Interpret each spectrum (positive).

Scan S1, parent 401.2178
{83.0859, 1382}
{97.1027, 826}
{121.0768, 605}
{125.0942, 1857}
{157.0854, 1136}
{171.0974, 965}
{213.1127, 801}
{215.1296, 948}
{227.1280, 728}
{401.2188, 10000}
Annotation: Tentative composition C20H33O8+. A better scan would help confirm this. Observed at 234 s.

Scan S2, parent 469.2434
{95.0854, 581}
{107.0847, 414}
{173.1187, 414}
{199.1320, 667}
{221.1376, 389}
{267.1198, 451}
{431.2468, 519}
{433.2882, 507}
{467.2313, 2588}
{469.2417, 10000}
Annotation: Fragments with one fitting formula: 95.0854 C7H11+. Observed at 261 s.

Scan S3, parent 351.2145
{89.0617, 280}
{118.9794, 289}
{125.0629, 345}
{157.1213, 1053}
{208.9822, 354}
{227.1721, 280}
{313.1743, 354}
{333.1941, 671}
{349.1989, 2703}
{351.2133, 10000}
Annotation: Tentative composition C18H32NaO5+. A better scan would help confirm this. Observed at 259 s.

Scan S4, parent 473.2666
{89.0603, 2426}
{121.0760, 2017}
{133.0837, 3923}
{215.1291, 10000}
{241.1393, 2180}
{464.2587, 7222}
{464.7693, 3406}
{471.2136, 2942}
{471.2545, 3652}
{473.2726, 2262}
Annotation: Fragments with one fitting formula: 121.0760 C7H9N2+. Observed at 231 s.

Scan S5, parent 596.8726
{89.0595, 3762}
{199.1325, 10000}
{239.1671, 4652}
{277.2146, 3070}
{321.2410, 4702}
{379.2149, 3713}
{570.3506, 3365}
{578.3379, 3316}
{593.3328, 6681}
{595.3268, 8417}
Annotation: Fragments with one fitting formula: 89.0595 C4H9O2+. Possible markers: 89.0595 (polyethylene glycol unit). Observed at 262 s.

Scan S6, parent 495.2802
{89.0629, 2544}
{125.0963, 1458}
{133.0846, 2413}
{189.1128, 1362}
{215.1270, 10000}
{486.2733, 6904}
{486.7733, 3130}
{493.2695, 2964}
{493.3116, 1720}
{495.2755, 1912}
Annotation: Tentative composition C23H43O11+. A better scan would help confirm this. Some main peaks are unassigned, so the spectrum may be mixed. Observed at 232 s.

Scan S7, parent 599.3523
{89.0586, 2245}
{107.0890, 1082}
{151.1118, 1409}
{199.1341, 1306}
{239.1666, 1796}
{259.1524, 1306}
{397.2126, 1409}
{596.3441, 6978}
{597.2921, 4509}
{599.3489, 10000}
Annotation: Fragments with one fitting formula: 151.1118 C10H15O+. Observed at 264 s.

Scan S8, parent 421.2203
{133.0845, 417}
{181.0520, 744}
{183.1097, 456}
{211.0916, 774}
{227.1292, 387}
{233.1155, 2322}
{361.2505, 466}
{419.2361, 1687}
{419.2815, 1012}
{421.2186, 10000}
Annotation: Tentative composition C21H34NaO7+. A better scan would help confirm this. Observed at 266 s.

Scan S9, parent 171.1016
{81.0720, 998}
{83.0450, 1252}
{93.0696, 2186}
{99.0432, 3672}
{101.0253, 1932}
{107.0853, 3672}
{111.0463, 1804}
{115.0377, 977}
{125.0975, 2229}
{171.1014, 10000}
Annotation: Losses from the precursor: CH2O2 + H2O to 107.0853. The ion is C9H15O3+. A better scan would help confirm this. Observed at 234 s.

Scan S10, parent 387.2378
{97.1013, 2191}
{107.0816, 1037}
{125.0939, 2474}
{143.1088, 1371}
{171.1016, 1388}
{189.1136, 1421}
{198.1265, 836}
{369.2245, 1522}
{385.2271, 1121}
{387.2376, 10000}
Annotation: Tentative composition C20H35O7+. Observed at 240 s.

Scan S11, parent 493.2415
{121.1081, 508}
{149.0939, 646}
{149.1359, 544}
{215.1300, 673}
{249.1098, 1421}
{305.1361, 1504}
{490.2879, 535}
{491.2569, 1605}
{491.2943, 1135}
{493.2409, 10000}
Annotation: Tentative composition C24H38NaO9+. Another ion of the same compound would help confirm this. Observed at 271 s.

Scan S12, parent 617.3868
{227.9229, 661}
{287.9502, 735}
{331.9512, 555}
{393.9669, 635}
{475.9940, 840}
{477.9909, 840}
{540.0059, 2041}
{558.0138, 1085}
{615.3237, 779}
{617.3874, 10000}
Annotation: Tentative composition C30H58NaO11+. A better scan would help confirm this. Observed at 258 s.

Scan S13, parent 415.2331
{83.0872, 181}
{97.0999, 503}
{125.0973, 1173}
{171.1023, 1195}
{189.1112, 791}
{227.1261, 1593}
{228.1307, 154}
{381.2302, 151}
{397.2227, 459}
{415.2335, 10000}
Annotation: Losses from the precursor: H2O to 397.2227. Tentative composition C21H35O8+. Another ion of the same compound would help confirm this. Observed at 251 s.

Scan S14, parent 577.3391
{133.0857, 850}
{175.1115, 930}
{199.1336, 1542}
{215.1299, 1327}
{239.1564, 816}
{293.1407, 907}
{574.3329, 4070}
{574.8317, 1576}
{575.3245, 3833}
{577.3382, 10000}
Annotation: Tentative composition C32H49O9+. A better scan would help confirm this. Observed at 262 s.

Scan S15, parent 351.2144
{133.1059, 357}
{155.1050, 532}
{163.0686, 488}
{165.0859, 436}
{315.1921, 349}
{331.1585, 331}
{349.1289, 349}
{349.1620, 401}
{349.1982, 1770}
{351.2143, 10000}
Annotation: Tentative composition C18H32NaO5+. A better scan would help confirm this. Observed at 258 s.

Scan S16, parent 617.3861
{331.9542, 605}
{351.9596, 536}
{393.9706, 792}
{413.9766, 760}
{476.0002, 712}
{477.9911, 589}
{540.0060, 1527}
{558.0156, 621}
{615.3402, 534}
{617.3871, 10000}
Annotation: Tentative composition C30H58NaO11+. A better scan would help confirm this. Observed at 256 s.

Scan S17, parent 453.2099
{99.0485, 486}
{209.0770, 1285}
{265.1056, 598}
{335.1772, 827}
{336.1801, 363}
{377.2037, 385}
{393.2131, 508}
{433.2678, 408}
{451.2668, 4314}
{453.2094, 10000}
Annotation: Tentative composition C21H34NaO9+. Another ion of the same compound would help confirm this. Observed at 235 s.

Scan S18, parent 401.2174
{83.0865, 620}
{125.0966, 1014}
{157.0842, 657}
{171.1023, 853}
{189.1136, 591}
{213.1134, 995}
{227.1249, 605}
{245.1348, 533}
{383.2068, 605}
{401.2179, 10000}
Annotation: Losses from the precursor: H2O to 383.2068. Tentative composition C20H33O8+. Observed at 238 s.

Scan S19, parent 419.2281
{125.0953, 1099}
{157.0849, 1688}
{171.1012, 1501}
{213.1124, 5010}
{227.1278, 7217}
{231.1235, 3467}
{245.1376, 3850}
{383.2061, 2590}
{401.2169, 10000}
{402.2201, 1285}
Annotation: Losses from the precursor: H2O to 401.2169. Assigned ions: 401.2169 C20H33O8+, 227.1278 C12H19O4+, 213.1124 C11H17O4+. Tentative composition C20H35O9+. Observed at 238 s.

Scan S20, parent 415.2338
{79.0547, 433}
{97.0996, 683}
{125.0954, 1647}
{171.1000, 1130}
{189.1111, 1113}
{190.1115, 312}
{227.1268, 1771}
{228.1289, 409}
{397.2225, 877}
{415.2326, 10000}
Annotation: Losses from the precursor: H2O to 397.2225. Tentative composition C21H35O8+. Another ion of the same compound would help confirm this. Observed at 249 s.

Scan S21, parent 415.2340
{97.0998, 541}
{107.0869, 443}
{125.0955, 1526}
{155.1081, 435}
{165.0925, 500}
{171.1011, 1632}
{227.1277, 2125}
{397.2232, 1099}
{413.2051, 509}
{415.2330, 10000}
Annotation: Losses from the precursor: H2O to 397.2232. Tentative composition C21H35O8+. Another ion of the same compound would help confirm this. Observed at 253 s.

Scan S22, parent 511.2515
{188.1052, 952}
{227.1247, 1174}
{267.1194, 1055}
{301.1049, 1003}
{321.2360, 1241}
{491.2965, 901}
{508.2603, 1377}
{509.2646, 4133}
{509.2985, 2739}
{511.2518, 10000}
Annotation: Tentative composition C24H40NaO10+. Another ion of the same compound would help confirm this. Observed at 254 s.

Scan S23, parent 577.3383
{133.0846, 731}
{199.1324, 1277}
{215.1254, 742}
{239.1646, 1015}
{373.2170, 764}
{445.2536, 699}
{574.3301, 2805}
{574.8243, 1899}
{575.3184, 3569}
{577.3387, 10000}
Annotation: Tentative composition C32H49O9+. A better scan would help confirm this. Observed at 261 s.

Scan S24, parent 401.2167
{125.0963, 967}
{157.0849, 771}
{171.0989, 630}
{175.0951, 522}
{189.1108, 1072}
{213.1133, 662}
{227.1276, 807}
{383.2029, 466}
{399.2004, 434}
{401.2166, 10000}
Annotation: Fragment formulas: 227.1276 C12H19O4+, 213.1133 C11H17O4+, 125.0963 C8H13O+. Tentative composition C20H33O8+. Observed at 237 s.

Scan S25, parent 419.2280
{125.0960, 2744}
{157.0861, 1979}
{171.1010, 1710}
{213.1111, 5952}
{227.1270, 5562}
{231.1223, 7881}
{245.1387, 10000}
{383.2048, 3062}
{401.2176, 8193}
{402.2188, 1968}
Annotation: Losses from the precursor: H2O to 401.2176. Tentative composition C20H35O9+. Observed at 234 s.

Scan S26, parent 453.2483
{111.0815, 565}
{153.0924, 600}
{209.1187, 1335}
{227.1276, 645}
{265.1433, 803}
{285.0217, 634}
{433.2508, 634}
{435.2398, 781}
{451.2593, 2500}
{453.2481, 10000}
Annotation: Tentative composition C24H37O8+. Another ion of the same compound would help confirm this. Observed at 272 s.

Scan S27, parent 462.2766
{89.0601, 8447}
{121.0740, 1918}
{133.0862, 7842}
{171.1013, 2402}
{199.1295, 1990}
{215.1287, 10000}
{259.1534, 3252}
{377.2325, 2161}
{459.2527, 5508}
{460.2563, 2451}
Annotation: Fragments with one fitting formula: 171.1013 C9H15O3+, 133.0862 C6H13O3+, 89.0601 C4H9O2+. Possible markers: 133.0862 (polyethylene glycol unit), 89.0601 (polyethylene glycol unit). Observed at 231 s.

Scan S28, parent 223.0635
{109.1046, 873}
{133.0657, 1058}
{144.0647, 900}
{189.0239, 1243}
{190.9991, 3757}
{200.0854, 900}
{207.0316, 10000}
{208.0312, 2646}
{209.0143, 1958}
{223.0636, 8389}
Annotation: Likely siloxane background ion. A better scan would help confirm this. (p = 0.93). Observed at 253 s.

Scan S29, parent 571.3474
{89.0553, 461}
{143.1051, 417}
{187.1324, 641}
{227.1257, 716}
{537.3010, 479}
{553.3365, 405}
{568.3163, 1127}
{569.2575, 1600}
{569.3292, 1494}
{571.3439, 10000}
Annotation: Losses from the precursor: H2O to 553.3365. Observed at 267 s.

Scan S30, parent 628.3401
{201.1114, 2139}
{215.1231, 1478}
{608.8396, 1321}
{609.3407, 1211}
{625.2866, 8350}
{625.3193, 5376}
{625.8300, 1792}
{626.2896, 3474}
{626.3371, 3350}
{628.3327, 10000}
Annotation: No confident match or formula. Observed at 267 s.

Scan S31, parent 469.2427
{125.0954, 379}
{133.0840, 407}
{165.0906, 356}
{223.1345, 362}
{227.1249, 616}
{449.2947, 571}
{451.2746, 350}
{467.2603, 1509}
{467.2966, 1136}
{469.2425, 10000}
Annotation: Tentative composition C23H34N4NaO5+. Another ion of the same compound would help confirm this. Observed at 265 s.

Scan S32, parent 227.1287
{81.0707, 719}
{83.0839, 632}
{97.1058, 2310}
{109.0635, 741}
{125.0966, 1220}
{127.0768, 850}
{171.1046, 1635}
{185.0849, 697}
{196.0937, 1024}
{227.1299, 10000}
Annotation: Losses from the precursor: C6H10O4 to 81.0707. Fragments with one fitting formula: 125.0966 C8H13O+. Observed at 252 s.

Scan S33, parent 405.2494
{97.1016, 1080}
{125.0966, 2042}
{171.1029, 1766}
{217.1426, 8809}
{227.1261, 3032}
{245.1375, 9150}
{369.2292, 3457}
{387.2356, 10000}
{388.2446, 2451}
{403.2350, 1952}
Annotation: Losses from the precursor: 2 H2O to 369.2292. Tentative composition C20H37O8+. A better scan would help confirm this. Observed at 240 s.

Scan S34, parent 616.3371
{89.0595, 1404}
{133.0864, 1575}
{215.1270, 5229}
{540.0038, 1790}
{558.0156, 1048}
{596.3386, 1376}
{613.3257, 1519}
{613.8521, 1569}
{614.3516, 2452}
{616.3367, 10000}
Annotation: Fragments with one fitting formula: 133.0864 C6H13O3+, 89.0595 C4H9O2+. Possible markers: 133.0864 (polyethylene glycol unit), 89.0595 (polyethylene glycol unit). Observed at 240 s.
